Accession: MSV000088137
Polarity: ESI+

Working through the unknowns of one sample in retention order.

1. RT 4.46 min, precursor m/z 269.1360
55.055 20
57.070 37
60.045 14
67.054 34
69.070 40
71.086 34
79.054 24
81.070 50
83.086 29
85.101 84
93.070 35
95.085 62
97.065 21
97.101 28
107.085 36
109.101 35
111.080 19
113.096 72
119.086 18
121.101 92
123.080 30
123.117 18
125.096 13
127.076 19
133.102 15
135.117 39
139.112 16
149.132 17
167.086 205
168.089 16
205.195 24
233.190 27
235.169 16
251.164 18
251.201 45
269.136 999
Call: Tentative composition C12H22NaO5+. (p = 0.59).
Annotated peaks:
55.055: C4H7+
57.070: C4H9+
67.054: C5H7+
69.070: C5H9+
71.086: C5H11+
79.054: C6H7+
81.070: C6H9+
83.086: C6H11+
85.101: C6H13+
93.070: C7H9+
95.085: C7H11+
97.065: C6H9O+
97.101: C7H13+
107.085: C8H11+
109.101: C8H13+
111.080: C7H11O+
113.096: C7H13O+
119.086: C9H11+
121.101: C9H13+
123.080: C8H11O+
123.117: C9H15+
125.096: C8H13O+
127.076: C7H11O2+
133.102: C10H13+
135.117: C10H15+
139.112: C9H15O+
149.132: C11H17+
269.136: C12H22NaO5+ (precursor)

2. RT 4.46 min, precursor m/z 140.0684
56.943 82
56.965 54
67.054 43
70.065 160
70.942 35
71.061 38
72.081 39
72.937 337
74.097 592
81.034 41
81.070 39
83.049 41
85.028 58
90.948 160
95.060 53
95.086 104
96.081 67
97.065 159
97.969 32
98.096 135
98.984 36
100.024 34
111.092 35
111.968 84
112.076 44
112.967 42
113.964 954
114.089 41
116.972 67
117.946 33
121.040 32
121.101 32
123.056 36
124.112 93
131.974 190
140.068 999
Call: Tentative composition C5H11NNaO2+. This spectrum alone may not be enough to confirm it. Some main peaks are unassigned, so the spectrum may be mixed.

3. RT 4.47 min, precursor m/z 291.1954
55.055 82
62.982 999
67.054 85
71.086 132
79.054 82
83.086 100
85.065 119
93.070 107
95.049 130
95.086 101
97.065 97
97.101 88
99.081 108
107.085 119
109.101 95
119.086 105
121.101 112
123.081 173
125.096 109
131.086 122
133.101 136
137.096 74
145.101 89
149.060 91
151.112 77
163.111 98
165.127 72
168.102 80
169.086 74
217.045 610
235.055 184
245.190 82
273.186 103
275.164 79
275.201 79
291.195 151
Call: Composition C18H27O3+; not identified further.

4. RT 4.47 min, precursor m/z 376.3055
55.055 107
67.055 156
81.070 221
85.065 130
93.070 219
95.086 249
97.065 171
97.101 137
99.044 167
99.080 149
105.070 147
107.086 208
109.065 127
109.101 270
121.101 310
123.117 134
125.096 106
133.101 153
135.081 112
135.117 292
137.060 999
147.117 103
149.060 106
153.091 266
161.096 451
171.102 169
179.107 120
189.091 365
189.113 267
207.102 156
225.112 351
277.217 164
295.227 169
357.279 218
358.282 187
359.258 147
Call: Tentative composition C20H42NO5+. This ion alone may not settle the call. (p = 0.62).
Annotated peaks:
55.055: C4H7+
67.055: C5H7+
81.070: C6H9+
85.065: C5H9O+
93.070: C7H9+
95.086: C7H11+
97.065: C6H9O+
97.101: C7H13+
99.044: C5H7O2+
99.080: C6H11O+
105.070: C8H9+
107.086: C8H11+
109.065: C7H9O+
109.101: C8H13+
121.101: C9H13+
123.117: C9H15+
125.096: C8H13O+
133.101: C10H13+
135.081: C9H11O+
135.117: C10H15+
137.060: C8H9O2+
147.117: C11H15+
149.060: C9H9O2+
153.091: C9H13O2+
161.096: C11H13O+
171.102: C9H15O3+
179.107: C11H15O2+
189.113: C9H17O4+
277.217: C18H29O2+ loss of C2H13NO3
295.227: C18H31O3+ loss of C2H11NO2

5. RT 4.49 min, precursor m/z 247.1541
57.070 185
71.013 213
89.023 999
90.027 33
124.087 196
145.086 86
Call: [M+H]+ of C12H22O5; best candidate, uncertain: dibutyl (s)-malate, CCCCOC(=O)CC(O)C(=O)OCCCC. Class: Hydroxy acids and derivatives. (p = 0.67).
Annotated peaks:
57.070: C4H9+
71.013: C3H3O2+
89.023: C3H5O3+
145.086: C7H13O3+
Ranked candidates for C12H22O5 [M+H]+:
dibutyl (s)-malate, CCCCOC(=O)CC(O)C(=O)OCCCC, p=67%
something else, p=33%

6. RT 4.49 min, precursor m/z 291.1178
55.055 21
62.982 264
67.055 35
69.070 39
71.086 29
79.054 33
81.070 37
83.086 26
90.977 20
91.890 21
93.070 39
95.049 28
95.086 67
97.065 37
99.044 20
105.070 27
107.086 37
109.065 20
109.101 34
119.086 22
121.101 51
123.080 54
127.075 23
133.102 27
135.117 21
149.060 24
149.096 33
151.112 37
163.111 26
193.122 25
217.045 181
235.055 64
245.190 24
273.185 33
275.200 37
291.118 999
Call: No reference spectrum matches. No formula scored well. Mass differences fit C4H8 to 235.055. Fragments with one fitting formula: 151.112 C10H15O+, 149.096 C10H13O+, 135.117 C10H15+, 133.102 C10H13+, 127.075 C7H11O2+, 123.080 C8H11O+, 121.101 C9H13+, 119.086 C9H11+, 109.101 C8H13+, 109.065 C7H9O+, 107.086 C8H11+, 105.070 C8H9+, 99.044 C5H7O2+, 97.065 C6H9O+, 95.086 C7H11+, 95.049 C6H7O+, 93.070 C7H9+, 83.086 C6H11+, 81.070 C6H9+, 79.054 C6H7+, 71.086 C5H11+, 69.070 C5H9+, 67.055 C5H7+, 55.055 C4H7+.

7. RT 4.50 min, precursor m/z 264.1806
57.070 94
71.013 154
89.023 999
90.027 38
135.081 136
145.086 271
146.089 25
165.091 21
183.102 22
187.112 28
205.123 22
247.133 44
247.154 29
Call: Likely dibutyl (s)-malate, CCCCOC(=O)CC(O)C(=O)OCCCC (C12H22O5, [M+NH4]+). (p = 0.72).
Annotated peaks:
57.070: C4H9+
71.013: C3H3O2+
89.023: C3H5O3+
135.081: C9H11O+
145.086: C7H13O3+
Ranked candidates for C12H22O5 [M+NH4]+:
dibutyl (s)-malate, CCCCOC(=O)CC(O)C(=O)OCCCC, p=72%
something else, p=28%

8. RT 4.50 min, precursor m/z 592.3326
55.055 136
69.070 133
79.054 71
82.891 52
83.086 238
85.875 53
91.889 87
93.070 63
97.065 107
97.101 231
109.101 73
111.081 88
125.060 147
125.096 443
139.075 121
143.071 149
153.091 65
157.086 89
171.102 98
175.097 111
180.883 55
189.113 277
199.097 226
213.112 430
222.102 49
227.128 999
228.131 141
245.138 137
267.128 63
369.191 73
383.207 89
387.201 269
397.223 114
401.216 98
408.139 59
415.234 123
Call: Tentative composition C28H50NO12+.
Annotated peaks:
55.055: C4H7+
69.070: C5H9+
79.054: C6H7+
83.086: C6H11+
93.070: C7H9+
97.065: C6H9O+
97.101: C7H13+
109.101: C8H13+
111.081: C7H11O+
125.060: C7H9O2+
125.096: C8H13O+
139.075: C8H11O2+
143.071: C7H11O3+
153.091: C9H13O2+
157.086: C8H13O3+
171.102: C9H15O3+
175.097: C8H15O4+
189.113: C9H17O4+
199.097: C10H15O4+
213.112: C11H17O4+
227.128: C12H19O4+
245.138: C12H21O5+
369.191: C19H29O7+
383.207: C20H31O7+
387.201: C19H31O8+
397.223: C21H33O7+
401.216: C20H33O8+
415.234: C21H35O8+

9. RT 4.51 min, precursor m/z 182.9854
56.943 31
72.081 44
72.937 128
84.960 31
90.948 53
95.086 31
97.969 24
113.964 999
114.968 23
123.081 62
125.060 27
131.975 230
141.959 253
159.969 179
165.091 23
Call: Likely inorganic or metal-containing ion. (p = 0.80)

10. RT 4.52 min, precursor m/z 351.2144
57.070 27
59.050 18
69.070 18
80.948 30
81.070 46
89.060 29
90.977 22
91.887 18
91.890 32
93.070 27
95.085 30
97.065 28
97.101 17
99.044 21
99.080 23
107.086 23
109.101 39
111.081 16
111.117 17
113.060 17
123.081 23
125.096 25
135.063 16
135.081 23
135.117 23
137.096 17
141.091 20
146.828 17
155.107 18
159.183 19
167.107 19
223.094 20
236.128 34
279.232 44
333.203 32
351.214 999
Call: Ion C18H32NaO5+, likely [M+Na]+ of C18H32O5; structure open. A better scan would help confirm this. (p = 0.75).
Annotated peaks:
57.070: C4H9+
59.050: C3H7O+
69.070: C5H9+
81.070: C6H9+
93.070: C7H9+
95.085: C7H11+
97.065: C6H9O+
97.101: C7H13+
99.044: C5H7O2+
99.080: C6H11O+
107.086: C8H11+
109.101: C8H13+
111.081: C7H11O+
111.117: C8H15+
113.060: C6H9O2+
123.081: C8H11O+
125.096: C8H13O+
135.081: C9H11O+
135.117: C10H15+
137.096: C9H13O+
141.091: C8H13O2+
155.107: C9H15O2+
167.107: C10H15O2+
223.094: C10H16NaO4+
333.203: C18H30NaO4+ loss of H2O
351.214: C18H32NaO5+ (precursor)

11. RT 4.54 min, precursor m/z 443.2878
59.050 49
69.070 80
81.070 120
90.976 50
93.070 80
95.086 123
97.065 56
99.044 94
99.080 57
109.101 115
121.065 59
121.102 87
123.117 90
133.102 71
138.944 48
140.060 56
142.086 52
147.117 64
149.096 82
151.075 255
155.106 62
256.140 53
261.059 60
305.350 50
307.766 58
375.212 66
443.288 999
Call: Ion C24H40N2NaO4+, likely [M+Na]+ of C24H40N2O4; structure open. This ion alone may not settle the call. (p = 0.75).
Annotated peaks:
59.050: C3H7O+
69.070: C5H9+
81.070: C6H9+
93.070: C7H9+
95.086: C7H11+
97.065: C6H9O+
99.044: C5H7O2+
99.080: C6H11O+
109.101: C8H13+
121.065: C8H9O+
121.102: C9H13+
123.117: C9H15+
133.102: C10H13+
142.086: C7H12NO2+
147.117: C11H15+
149.096: C10H13O+
151.075: C9H11O2+
155.106: C9H15O2+
443.288: C24H40N2NaO4+ (precursor)

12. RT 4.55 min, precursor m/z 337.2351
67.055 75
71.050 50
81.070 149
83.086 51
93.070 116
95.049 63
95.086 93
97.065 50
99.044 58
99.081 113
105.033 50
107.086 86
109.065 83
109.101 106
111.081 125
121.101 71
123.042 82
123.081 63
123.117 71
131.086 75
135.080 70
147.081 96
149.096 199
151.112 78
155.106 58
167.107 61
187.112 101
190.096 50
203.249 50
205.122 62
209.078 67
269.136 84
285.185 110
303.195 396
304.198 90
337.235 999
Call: Tentative composition C18H34NaO4+. A better scan would help confirm this. (p = 0.76).
Annotated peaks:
67.055: C5H7+
71.050: C4H7O+
81.070: C6H9+
83.086: C6H11+
93.070: C7H9+
95.049: C6H7O+
95.086: C7H11+
97.065: C6H9O+
99.044: C5H7O2+
99.081: C6H11O+
105.033: C7H5O+
107.086: C8H11+
109.065: C7H9O+
109.101: C8H13+
111.081: C7H11O+
121.101: C9H13+
123.042: C5H8NaO2+
123.081: C8H11O+
123.117: C9H15+
131.086: C10H11+
135.080: C9H11O+
147.081: C10H11O+
149.096: C10H13O+
151.112: C10H15O+
155.106: C9H15O2+
167.107: C10H15O2+
209.078: C9H14NaO4+
337.235: C18H34NaO4+ (precursor)

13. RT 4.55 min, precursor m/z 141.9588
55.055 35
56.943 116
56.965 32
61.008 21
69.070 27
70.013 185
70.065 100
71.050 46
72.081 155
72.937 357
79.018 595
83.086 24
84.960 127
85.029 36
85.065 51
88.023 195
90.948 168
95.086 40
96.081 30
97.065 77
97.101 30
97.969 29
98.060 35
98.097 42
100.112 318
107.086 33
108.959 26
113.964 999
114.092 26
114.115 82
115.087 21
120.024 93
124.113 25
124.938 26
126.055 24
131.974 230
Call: Probably not a sample metabolite as such: iron adduct ion, FeC3H4NO2+. A better scan would help confirm this. (p = 0.95)

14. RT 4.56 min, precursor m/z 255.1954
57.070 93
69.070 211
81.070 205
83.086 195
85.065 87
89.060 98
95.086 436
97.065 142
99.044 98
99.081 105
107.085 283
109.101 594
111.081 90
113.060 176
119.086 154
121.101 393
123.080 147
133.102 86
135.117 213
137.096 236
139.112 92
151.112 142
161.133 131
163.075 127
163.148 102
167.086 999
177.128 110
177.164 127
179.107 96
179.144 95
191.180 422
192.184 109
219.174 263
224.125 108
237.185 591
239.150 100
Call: Ion C15H27O3+, likely [M+H]+ of C15H26O3; structure open. (p = 0.89).
Annotated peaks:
57.070: C4H9+
69.070: C5H9+
81.070: C6H9+
83.086: C6H11+
85.065: C5H9O+
95.086: C7H11+
97.065: C6H9O+
99.044: C5H7O2+
99.081: C6H11O+
107.085: C8H11+
109.101: C8H13+
111.081: C7H11O+
113.060: C6H9O2+
119.086: C9H11+
121.101: C9H13+
123.080: C8H11O+
133.102: C10H13+
135.117: C10H15+
137.096: C9H13O+
139.112: C9H15O+
151.112: C10H15O+
161.133: C12H17+ loss of C3H10O3
163.148: C12H19+ loss of C3H8O3
177.128: C12H17O+ loss of C3H10O2
177.164: C13H21+ loss of C2H6O3
179.144: C12H19O+ loss of C3H8O2
191.180: C14H23+ loss of CH2O2 + H2O
219.174: C15H23O+ loss of 2 H2O
237.185: C15H25O2+ loss of H2O

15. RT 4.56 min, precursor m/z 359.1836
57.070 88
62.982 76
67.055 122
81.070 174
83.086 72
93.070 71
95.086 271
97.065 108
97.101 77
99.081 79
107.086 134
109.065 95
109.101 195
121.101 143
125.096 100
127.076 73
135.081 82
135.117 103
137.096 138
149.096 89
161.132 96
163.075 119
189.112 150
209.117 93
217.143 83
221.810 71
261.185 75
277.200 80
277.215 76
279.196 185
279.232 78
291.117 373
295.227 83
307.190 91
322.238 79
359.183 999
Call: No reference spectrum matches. No formula scored well. Fragments with one fitting formula: 161.132 C12H17+, 149.096 C10H13O+, 137.096 C9H13O+, 135.117 C10H15+, 135.081 C9H11O+, 127.076 C7H11O2+, 125.096 C8H13O+, 121.101 C9H13+, 109.101 C8H13+, 109.065 C7H9O+, 107.086 C8H11+, 99.081 C6H11O+, 97.101 C7H13+, 97.065 C6H9O+, 95.086 C7H11+, 93.070 C7H9+, 83.086 C6H11+, 81.070 C6H9+, 67.055 C5H7+, 57.070 C4H9+.

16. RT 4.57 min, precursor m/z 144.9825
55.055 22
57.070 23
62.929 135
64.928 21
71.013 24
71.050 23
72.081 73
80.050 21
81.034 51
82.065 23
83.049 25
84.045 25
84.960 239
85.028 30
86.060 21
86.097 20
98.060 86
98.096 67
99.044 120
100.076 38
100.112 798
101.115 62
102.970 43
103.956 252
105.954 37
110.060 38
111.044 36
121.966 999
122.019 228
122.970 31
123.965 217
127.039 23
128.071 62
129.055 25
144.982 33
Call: Likely inorganic or metal-containing ion. A better scan would help confirm this. (p = 0.78)
